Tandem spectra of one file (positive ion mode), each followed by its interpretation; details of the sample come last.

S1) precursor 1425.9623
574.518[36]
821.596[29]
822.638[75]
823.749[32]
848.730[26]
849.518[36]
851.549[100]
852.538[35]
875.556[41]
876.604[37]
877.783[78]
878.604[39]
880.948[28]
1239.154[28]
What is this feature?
Ion formula probably C77H142NaO17P2+. The selected precursor is its M+2 isotope peak. tR 65.0 min.

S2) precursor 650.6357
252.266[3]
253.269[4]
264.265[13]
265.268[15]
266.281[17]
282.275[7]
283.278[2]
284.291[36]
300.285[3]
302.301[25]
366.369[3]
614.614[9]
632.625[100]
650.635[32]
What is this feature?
Ion formula probably C42H82NO3+. The selected precursor is its M+2 isotope peak. tR 64.9 min.

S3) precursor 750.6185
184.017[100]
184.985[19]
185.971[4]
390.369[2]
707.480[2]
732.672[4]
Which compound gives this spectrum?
A weak lead: PC O-34:0, C42H86NO7P, [M+H]+. The selected precursor is its M+2 isotope peak. tR 65.2 min.

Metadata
Organism or sample type: Homo sapiens
MS platform: LTQ Orbitrap Velos
Time: 7 h
Strain: Calu-3
Material: cultured lung cells, lipid extract
Treatment: pandemic H1N1 influenza virus (Cal04)
Extract: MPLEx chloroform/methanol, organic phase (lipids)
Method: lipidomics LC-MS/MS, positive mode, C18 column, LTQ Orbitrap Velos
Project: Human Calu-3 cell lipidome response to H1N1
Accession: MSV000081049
